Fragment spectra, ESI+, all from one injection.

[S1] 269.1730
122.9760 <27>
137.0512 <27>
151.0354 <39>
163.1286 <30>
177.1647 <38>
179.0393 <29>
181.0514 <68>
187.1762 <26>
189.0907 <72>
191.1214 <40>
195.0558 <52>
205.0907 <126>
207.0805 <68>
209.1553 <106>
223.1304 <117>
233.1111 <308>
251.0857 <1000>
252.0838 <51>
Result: Composition C15H25O4+; not identified further. This scan alone may not settle the call. Much of the strong signal is not assigned to this ion. Eluted at 294 s.

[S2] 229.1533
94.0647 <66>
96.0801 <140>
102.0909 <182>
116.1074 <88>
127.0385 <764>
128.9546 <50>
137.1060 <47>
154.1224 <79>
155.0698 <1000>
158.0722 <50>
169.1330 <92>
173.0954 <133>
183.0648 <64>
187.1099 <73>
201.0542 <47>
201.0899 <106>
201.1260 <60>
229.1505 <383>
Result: Composition C11H21N2O3+; not identified further. This scan alone may not settle the call. Confidence 0.91. Eluted at 310 s.
Peak assignments: 94.0647 C6H8N+; 96.0801 C6H10N+; 102.0909 C5H12NO+; 116.1074 C6H14NO+; 127.0385 C6H7O3+; 137.1060 C8H13N2+ loss of C3H8O3; 154.1224 C9H16NO+ loss of C2H5NO2; 155.0698 C8H11O3+ loss of C3H10N2; 169.1330 C9H17N2O+ loss of C2H4O2

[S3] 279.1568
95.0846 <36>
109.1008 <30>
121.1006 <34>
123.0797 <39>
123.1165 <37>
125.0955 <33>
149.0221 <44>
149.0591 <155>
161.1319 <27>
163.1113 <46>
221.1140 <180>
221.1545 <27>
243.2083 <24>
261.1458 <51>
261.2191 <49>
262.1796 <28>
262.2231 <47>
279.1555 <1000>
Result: Small ions: 163.1113 C11H15O+, 161.1319 C12H17+, 125.0955 C8H13O+, 123.1165 C9H15+, 121.1006 C9H13+, 109.1008 C8H13+, 95.0846 C7H11+. Eluted at 311 s.

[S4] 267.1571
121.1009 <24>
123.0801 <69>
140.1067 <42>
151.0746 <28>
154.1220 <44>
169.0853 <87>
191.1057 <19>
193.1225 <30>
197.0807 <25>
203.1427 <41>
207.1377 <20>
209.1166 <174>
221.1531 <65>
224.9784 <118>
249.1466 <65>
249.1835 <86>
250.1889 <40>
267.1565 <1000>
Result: Neutral losses: H2O to 249.1466, CH2O2 to 221.1531, CH2O2 + H2O to 203.1427, C6H10O4 to 121.1009. Small ions: 123.0801 C8H11O+, 121.1009 C9H13+. Eluted at 315 s.

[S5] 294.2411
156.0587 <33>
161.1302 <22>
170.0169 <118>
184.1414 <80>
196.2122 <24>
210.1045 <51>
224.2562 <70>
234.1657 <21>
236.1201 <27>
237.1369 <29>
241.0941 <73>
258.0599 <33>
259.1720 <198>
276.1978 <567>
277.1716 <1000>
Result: Composition C18H32NO2+; not identified further. This scan alone may not settle the call. Much of the strong signal is not assigned to this ion. Eluted at 317 s.

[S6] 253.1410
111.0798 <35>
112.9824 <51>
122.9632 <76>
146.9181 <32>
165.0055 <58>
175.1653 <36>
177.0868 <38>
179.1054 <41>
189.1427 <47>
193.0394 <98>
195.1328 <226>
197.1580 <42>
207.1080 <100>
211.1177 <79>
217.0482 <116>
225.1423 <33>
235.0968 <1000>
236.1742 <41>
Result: Composition C14H21O4+; not identified further. This scan alone may not settle the call. Much of the strong signal is not assigned to this ion. Eluted at 321 s.

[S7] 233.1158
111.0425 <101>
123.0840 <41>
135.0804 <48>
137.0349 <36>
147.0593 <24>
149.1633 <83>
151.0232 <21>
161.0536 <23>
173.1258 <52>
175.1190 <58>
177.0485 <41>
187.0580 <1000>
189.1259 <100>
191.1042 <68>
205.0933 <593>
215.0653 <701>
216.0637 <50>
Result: Composition C14H17O3+; not identified further. This scan alone may not settle the call. Much of the strong signal is not assigned to this ion. Eluted at 327 s.

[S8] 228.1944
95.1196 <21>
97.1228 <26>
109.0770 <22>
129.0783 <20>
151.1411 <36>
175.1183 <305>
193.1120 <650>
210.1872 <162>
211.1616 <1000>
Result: Composition C13H26NO2+; not identified further. This scan alone may not settle the call. Much of the strong signal is not assigned to this ion. Eluted at 339 s.

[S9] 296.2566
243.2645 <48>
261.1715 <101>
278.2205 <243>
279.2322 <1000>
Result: Best ion formula, uncertain: C18H34NO2+. Confidence 0.74. Eluted at 346 s.
Peak assignments: 279.2322 C18H31O2+ loss of NH3

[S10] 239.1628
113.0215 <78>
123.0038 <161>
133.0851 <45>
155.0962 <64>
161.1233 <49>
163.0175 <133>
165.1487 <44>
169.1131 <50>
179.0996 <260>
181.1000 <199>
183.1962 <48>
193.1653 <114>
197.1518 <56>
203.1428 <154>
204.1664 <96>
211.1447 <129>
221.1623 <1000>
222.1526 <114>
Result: Composition C14H23O3+; not identified further. This scan alone may not settle the call. Much of the strong signal is not assigned to this ion. Eluted at 348 s.

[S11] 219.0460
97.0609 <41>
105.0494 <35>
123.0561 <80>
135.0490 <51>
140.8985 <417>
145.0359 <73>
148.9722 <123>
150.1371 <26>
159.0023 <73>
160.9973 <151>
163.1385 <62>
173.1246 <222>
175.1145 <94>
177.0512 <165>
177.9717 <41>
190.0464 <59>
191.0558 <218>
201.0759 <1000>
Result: Composition C12H11O2S+; not identified further. This scan alone may not settle the call. Much of the strong signal is not assigned to this ion. Eluted at 363 s.

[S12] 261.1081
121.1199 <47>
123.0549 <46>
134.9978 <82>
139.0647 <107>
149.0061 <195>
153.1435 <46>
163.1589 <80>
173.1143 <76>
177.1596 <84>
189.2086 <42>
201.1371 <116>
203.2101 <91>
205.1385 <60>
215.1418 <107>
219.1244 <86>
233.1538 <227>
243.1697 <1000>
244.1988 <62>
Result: Best ion formula, uncertain: C13H18NaO4+. This ion alone may not settle the call. Much of the strong signal is not assigned to this ion. Eluted at 373 s.

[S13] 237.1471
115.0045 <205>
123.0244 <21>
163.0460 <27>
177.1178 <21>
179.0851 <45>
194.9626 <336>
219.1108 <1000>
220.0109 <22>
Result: Composition C14H21O3+; not identified further. This scan alone may not settle the call. Much of the strong signal is not assigned to this ion. Eluted at 377 s.

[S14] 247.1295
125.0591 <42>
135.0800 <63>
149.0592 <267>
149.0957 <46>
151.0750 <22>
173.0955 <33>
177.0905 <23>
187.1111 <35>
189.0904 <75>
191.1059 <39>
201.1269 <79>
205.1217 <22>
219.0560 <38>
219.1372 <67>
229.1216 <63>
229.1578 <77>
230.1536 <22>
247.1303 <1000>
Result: Small ions: 149.0957 C10H13O+, 135.0800 C9H11O+, 125.0591 C7H9O2+. Eluted at 378 s.

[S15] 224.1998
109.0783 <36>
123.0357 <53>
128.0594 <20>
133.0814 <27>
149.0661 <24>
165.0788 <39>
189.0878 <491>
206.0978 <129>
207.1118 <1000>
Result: Composition C14H26NO+; not identified further. This scan alone may not settle the call. Much of the strong signal is not assigned to this ion. Eluted at 381 s.

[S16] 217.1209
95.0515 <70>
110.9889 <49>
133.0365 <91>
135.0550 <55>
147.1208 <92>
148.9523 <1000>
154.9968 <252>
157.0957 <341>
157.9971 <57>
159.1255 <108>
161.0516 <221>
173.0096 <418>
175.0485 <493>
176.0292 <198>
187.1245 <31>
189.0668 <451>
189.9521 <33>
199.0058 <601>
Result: Composition C14H17O2+; not identified further. This scan alone may not settle the call. Much of the strong signal is not assigned to this ion. Eluted at 391 s.

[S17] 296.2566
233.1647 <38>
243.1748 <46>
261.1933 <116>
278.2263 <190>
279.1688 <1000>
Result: Best ion formula, uncertain: C18H34NO2+. This scan alone may not settle the call. Much of the strong signal is not assigned to this ion. Eluted at 403 s.

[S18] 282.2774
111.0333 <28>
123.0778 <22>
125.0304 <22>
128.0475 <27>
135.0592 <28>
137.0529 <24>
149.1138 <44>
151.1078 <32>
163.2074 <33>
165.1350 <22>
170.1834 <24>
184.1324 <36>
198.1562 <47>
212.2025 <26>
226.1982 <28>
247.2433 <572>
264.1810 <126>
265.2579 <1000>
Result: Best ion formula, uncertain: C18H36NO+. Much of the strong signal is not assigned to this ion. Eluted at 404 s.

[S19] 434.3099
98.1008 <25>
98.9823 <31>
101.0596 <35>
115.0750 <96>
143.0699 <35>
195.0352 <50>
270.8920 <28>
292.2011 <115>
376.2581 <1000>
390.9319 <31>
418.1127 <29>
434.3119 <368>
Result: Best ion formula, uncertain: C23H40N5O3+. This scan alone may not settle the call. Confidence 0.69. Eluted at 411 s.
Peak assignments: 115.0750 C6H11O2+; 292.2011 C16H26N3O2+; 376.2581 C21H34N3O3+ loss of C2H6N2; 434.3119 C23H40N5O3+ (precursor)

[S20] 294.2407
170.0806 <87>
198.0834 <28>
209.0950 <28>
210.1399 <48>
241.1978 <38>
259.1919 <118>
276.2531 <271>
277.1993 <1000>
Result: Composition C18H32NO2+; not identified further. This scan alone may not settle the call. Much of the strong signal is not assigned to this ion. Eluted at 441 s.

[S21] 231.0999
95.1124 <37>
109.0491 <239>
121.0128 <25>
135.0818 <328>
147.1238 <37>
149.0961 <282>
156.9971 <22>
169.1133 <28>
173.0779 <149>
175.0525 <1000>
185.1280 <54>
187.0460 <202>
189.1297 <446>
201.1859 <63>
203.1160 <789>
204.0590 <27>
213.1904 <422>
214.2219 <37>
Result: Composition C14H15O3+; not identified further. This scan alone may not settle the call. Much of the strong signal is not assigned to this ion. Eluted at 444 s.

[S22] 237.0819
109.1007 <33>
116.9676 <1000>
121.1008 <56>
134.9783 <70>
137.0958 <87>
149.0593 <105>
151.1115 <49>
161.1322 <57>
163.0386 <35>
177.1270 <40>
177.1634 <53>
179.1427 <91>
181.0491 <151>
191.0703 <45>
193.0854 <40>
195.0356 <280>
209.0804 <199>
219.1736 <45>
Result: Probably not a sample metabolite as such: calcium adduct ion, CaC8H21O3S+. Confidence 0.72. Eluted at 450 s.

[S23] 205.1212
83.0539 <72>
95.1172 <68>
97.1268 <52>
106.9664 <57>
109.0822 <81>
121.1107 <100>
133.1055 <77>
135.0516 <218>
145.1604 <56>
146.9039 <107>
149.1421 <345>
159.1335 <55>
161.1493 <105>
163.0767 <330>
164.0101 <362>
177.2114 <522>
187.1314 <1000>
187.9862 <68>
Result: Composition C13H17O2+; not identified further. This scan alone may not settle the call. Much of the strong signal is not assigned to this ion. Eluted at 489 s.

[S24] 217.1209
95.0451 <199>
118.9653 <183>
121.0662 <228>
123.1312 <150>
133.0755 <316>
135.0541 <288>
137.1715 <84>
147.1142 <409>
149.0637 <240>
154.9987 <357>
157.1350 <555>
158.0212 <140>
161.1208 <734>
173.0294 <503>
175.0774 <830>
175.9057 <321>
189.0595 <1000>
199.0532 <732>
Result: Composition C14H17O2+; not identified further. This scan alone may not settle the call. Much of the strong signal is not assigned to this ion. Eluted at 519 s.

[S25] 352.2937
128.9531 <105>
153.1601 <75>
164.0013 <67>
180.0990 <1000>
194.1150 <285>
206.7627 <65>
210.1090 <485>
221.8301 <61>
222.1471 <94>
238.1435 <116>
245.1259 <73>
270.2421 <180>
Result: Best ion formula, uncertain: C20H38N3O2+. This scan alone may not settle the call. Eluted at 524 s.

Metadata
Source: Homo sapiens
Acquired on: LTQ Orbitrap Velos
Study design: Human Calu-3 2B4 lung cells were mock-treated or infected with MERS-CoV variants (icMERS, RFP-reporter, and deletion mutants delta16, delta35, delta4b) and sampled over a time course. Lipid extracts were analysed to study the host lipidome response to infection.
Material: Calu-3 2B4 cells
Time: 24 hours
Treatment: MERS-CoV delta16 mutant infection
Method: lipidomics, positive mode
Dataset: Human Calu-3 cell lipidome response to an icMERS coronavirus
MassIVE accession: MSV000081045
